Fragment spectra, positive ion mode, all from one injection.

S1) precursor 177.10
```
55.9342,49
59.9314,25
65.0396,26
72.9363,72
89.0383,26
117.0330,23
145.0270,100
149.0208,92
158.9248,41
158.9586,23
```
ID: Likely inorganic or metal-containing ion. This scan alone may not settle the call. Estimated probability 0.78. RT 6.2 min.

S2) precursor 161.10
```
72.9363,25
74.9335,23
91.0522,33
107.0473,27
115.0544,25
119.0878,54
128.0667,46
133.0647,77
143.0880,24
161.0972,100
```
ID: Likely inorganic or metal-containing ion. This scan alone may not settle the call. Estimated probability 0.78. RT 6.2 min.

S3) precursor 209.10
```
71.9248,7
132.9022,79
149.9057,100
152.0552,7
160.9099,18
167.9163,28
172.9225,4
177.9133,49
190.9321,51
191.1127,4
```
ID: Likely inorganic or metal-containing ion. Estimated probability 0.80. RT 6.1 min.

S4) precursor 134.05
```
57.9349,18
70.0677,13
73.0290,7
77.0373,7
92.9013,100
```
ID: Likely inorganic or metal-containing ion. This scan alone may not settle the call. Estimated probability 0.78. RT 6.1 min.

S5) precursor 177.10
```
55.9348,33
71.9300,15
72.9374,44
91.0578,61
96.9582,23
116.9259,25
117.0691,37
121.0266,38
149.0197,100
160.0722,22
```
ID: Likely inorganic or metal-containing ion. This scan alone may not settle the call. Estimated probability 0.78. RT 6.1 min.

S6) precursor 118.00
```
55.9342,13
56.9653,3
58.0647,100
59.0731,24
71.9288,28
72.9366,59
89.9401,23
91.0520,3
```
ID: Likely inorganic or metal-containing ion. Estimated probability 0.80. RT 6.2 min.

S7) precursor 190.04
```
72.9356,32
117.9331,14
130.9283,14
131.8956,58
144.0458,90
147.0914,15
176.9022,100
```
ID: Likely inorganic or metal-containing ion. This scan alone may not settle the call. Estimated probability 0.78. RT 6.1 min.

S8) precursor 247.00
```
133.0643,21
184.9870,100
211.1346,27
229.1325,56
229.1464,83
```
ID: Likely inorganic or metal-containing ion. This scan alone may not settle the call. Estimated probability 0.78. RT 6.1 min.

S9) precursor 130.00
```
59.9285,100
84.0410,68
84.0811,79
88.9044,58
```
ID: Likely inorganic or metal-containing ion. This scan alone may not settle the call. Estimated probability 0.78. RT 6.1 min.

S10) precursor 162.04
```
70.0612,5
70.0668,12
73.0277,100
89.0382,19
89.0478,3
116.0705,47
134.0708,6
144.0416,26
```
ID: Fragments with one fitting formula: 89.0382 C7H5+. RT 6.1 min.

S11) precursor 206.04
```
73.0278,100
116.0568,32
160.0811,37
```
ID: Likely siloxane background ion. This scan alone may not settle the call. Estimated probability 0.93. RT 6.1 min.

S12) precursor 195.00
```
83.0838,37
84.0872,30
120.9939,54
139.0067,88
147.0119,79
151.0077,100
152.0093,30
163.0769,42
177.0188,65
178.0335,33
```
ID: No annotation. RT 6.1 min.

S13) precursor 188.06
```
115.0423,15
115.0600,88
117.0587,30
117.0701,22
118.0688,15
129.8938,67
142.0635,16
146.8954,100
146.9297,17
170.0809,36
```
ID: Likely inorganic or metal-containing ion. This scan alone may not settle the call. Estimated probability 0.78. RT 6.1 min.

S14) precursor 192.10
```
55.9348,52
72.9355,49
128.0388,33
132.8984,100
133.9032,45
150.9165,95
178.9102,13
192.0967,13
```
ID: Likely inorganic or metal-containing ion. Estimated probability 0.80. RT 6.1 min.

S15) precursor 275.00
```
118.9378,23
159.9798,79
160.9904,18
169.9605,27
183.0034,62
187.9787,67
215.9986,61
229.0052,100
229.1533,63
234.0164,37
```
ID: Likely inorganic or metal-containing ion. This scan alone may not settle the call. Estimated probability 0.78. RT 6.1 min.

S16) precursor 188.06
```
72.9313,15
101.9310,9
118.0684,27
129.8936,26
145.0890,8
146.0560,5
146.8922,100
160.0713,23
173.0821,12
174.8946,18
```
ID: Likely inorganic or metal-containing ion. This scan alone may not settle the call. Estimated probability 0.78. RT 6.1 min.

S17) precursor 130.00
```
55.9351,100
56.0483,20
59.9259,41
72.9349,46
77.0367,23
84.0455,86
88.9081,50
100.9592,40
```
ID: Likely inorganic or metal-containing ion. Estimated probability 0.80. RT 6.2 min.

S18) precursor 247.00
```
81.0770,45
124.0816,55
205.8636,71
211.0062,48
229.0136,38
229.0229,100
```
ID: Likely inorganic or metal-containing ion. This scan alone may not settle the call. Estimated probability 0.78. RT 6.1 min.

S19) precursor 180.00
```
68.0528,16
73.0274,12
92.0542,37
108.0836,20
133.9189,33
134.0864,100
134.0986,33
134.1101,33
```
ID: Likely inorganic or metal-containing ion. This scan alone may not settle the call. Estimated probability 0.78. RT 6.1 min.

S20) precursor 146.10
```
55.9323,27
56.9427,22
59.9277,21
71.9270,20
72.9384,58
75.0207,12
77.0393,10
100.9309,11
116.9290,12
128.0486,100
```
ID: Likely inorganic or metal-containing ion. This scan alone may not settle the call. Estimated probability 0.78. RT 6.1 min.

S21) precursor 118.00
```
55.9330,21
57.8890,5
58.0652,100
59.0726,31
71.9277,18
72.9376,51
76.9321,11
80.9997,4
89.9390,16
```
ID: Likely inorganic or metal-containing ion. Estimated probability 0.80. RT 6.1 min.

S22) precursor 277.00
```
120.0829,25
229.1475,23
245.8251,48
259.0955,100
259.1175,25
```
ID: Likely inorganic or metal-containing ion. This scan alone may not settle the call. Estimated probability 0.78. RT 6.1 min.

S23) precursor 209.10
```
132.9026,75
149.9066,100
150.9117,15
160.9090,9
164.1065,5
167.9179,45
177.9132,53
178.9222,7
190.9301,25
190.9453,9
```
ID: Likely inorganic or metal-containing ion. Estimated probability 0.80. RT 6.1 min.

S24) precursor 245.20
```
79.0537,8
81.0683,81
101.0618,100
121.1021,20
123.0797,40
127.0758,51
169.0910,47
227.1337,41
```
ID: Likely inorganic or metal-containing ion. This scan alone may not settle the call. Estimated probability 0.78. RT 6.1 min.

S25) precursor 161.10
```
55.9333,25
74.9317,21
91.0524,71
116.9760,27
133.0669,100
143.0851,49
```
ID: Likely inorganic or metal-containing ion. This scan alone may not settle the call. Estimated probability 0.78. RT 6.1 min.

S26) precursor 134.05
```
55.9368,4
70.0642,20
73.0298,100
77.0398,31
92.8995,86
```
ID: Likely inorganic or metal-containing ion. This scan alone may not settle the call. Estimated probability 0.78. RT 6.1 min.

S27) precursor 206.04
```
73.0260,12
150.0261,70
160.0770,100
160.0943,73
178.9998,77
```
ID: Likely siloxane background ion. This scan alone may not settle the call. Estimated probability 0.93. RT 6.1 min.

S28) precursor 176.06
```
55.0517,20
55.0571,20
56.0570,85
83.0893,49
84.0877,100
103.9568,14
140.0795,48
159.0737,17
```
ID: Likely inorganic or metal-containing ion. This scan alone may not settle the call. Estimated probability 0.78. RT 6.1 min.

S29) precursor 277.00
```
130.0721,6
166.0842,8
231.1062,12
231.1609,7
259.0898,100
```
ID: Likely inorganic or metal-containing ion. This scan alone may not settle the call. Estimated probability 0.78. RT 6.2 min.

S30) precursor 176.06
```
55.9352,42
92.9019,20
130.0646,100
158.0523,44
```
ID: Likely inorganic or metal-containing ion. This scan alone may not settle the call. Estimated probability 0.78. RT 6.1 min.

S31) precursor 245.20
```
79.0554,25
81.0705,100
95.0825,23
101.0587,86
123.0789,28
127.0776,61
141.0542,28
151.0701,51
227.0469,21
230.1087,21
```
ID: Likely inorganic or metal-containing ion. This scan alone may not settle the call. Estimated probability 0.78. RT 6.1 min.

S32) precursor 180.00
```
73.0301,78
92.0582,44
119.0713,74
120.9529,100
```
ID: Likely inorganic or metal-containing ion. This scan alone may not settle the call. Estimated probability 0.78. RT 6.1 min.

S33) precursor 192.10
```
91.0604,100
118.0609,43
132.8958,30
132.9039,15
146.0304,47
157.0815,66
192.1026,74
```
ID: Likely inorganic or metal-containing ion. This scan alone may not settle the call. Estimated probability 0.78. RT 6.1 min.

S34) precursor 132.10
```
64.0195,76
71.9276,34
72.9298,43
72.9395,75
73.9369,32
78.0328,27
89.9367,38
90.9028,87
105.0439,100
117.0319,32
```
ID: No annotation. RT 6.1 min.

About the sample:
Species: Mus musculus
Mass spectrometer: ABI Sciex 5600 TripleTOF
Sample metadata: genotype: Ahr heterozygous (Ahr+/-); material: serum; treatment: none (chow diet); chromatography: Reversed phase; ACQUITY UPLC BEH C18 (100 x 2.1mm,1.7um)
Title: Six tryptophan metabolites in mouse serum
